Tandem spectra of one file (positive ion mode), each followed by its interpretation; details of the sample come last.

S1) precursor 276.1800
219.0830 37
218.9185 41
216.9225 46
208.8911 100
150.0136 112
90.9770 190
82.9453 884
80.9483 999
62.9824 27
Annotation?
Likely inorganic or metal-containing ion. A better scan would help confirm this. Observed at 0.3 min.

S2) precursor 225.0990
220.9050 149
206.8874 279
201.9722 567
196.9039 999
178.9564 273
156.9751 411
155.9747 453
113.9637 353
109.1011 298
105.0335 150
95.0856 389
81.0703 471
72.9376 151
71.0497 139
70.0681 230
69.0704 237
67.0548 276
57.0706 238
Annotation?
Likely inorganic or metal-containing ion. A better scan would help confirm this. Observed at 0.2 min.

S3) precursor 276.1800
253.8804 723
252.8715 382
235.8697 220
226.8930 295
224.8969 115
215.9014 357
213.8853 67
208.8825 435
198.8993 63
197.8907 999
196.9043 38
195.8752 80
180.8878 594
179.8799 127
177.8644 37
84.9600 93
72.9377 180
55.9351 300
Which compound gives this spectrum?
Likely inorganic or metal-containing ion. Observed at 0.2 min.

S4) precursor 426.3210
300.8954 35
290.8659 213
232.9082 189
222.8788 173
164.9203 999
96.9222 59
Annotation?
Best ion formula, uncertain: C24H44NO5+. Some main peaks are unassigned, so the spectrum may be mixed. Observed at 0.3 min.

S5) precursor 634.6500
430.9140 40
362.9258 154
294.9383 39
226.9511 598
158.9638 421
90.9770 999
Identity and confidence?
Likely inorganic or metal-containing ion. Observed at 0.2 min.

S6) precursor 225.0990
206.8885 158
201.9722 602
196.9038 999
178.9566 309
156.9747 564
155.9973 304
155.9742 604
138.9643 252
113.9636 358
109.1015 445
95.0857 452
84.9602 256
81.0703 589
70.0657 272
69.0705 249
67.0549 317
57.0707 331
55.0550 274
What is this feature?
Likely inorganic or metal-containing ion. A better scan would help confirm this. Observed at 0.2 min.

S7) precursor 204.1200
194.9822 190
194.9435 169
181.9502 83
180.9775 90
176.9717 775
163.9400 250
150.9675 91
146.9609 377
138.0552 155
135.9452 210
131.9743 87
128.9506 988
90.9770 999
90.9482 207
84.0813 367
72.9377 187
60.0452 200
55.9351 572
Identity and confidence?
Likely inorganic or metal-containing ion. Observed at 0.2 min.

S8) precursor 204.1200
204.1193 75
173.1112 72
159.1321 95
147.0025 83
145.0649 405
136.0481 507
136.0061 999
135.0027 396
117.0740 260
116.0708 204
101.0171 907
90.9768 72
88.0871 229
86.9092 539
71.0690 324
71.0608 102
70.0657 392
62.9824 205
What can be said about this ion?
Likely inorganic or metal-containing ion. A better scan would help confirm this. Observed at 0.3 min.

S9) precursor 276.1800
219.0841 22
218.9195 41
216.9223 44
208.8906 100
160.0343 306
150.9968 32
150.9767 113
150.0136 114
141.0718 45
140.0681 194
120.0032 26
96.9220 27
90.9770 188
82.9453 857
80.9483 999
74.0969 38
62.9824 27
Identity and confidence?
Likely inorganic or metal-containing ion. A better scan would help confirm this. Observed at 0.3 min.

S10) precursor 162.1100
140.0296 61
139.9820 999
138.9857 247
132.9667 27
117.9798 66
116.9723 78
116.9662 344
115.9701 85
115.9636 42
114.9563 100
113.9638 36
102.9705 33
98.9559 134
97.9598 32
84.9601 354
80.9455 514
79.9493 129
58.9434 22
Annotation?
Likely inorganic or metal-containing ion. Observed at 0.2 min.

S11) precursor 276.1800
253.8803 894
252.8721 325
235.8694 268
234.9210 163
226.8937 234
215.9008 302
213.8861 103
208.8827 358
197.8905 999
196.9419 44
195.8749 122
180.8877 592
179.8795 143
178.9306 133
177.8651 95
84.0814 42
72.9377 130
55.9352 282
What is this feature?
Likely inorganic or metal-containing ion. Observed at 0.2 min.

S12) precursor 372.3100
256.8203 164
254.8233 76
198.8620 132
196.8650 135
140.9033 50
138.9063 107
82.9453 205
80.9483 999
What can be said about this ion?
Best ion formula, uncertain: C21H42NO4+. A better scan would help confirm this. Some main peaks are unassigned, so the spectrum may be mixed. Observed at 0.3 min.

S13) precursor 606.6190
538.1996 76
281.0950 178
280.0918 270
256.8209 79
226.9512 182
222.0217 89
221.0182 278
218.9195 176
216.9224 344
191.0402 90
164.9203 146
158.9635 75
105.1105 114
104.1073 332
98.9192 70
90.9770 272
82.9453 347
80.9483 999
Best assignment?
Likely inorganic or metal-containing ion. Observed at 0.3 min.

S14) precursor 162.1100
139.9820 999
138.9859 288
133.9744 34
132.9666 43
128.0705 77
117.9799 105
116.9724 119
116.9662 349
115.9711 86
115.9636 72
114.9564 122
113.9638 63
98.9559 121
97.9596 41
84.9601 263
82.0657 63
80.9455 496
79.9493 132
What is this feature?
Likely inorganic or metal-containing ion. Observed at 0.2 min.

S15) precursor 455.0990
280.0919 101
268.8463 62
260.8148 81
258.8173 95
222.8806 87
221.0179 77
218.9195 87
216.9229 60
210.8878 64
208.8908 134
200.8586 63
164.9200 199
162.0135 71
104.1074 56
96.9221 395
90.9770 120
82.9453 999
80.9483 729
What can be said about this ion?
Likely inorganic or metal-containing ion. Observed at 0.3 min.

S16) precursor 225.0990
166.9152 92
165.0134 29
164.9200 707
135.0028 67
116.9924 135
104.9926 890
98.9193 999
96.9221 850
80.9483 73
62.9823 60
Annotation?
Likely inorganic or metal-containing ion. A better scan would help confirm this. Observed at 0.3 min.

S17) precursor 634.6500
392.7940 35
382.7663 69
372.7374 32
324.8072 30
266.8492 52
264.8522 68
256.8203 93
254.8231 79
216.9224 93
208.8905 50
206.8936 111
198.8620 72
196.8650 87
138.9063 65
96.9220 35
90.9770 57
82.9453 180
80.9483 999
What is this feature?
Likely inorganic or metal-containing ion. Observed at 0.3 min.

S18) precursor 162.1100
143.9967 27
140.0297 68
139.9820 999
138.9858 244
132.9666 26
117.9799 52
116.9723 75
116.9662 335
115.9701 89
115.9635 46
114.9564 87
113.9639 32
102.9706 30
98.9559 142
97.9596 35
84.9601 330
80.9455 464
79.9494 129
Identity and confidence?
Likely inorganic or metal-containing ion. Observed at 0.2 min.

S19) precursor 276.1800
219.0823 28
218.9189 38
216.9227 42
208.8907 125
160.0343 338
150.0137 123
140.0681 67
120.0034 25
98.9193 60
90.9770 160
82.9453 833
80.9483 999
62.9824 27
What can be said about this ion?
Likely inorganic or metal-containing ion. A better scan would help confirm this. Observed at 0.3 min.

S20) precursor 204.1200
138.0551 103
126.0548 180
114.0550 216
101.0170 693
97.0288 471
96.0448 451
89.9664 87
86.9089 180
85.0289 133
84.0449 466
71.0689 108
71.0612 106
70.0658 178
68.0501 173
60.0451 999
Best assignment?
Likely inorganic or metal-containing ion. A better scan would help confirm this. Observed at 0.3 min.

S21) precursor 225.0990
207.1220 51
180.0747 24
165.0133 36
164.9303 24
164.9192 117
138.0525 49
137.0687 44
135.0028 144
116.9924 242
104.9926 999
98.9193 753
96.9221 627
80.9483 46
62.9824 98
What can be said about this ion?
Likely inorganic or metal-containing ion. A better scan would help confirm this. Observed at 0.3 min.

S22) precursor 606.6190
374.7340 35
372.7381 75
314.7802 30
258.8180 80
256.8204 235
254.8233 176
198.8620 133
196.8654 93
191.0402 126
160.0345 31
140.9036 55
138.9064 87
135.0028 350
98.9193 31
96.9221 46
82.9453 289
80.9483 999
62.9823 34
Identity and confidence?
Likely inorganic or metal-containing ion. Observed at 0.3 min.

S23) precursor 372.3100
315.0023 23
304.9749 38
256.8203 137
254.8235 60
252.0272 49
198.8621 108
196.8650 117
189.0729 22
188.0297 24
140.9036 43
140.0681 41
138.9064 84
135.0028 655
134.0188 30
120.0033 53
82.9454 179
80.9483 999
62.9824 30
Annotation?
Best ion formula, uncertain: C21H42NO4+. A better scan would help confirm this. Some main peaks are unassigned, so the spectrum may be mixed. Observed at 0.3 min.

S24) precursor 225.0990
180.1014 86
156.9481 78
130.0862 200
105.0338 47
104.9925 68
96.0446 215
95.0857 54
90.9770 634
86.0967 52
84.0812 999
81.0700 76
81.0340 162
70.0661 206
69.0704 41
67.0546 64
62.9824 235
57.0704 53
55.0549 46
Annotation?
Likely inorganic or metal-containing ion. A better scan would help confirm this. Observed at 0.2 min.

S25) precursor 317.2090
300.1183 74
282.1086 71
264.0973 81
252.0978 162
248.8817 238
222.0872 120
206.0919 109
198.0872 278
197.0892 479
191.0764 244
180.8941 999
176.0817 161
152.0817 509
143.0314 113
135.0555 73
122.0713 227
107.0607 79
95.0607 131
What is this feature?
Small ions: 95.0607 C5H7N2+. Observed at 0.3 min.

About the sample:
Species: Papio
MS platform: Q Exactive
Preparation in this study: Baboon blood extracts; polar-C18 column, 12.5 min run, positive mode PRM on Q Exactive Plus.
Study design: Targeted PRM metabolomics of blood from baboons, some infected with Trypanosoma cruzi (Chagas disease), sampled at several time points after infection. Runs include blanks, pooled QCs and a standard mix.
Material: blood
Method: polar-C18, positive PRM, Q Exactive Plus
Study: Massive UTEP BB Pos PRM 04192019
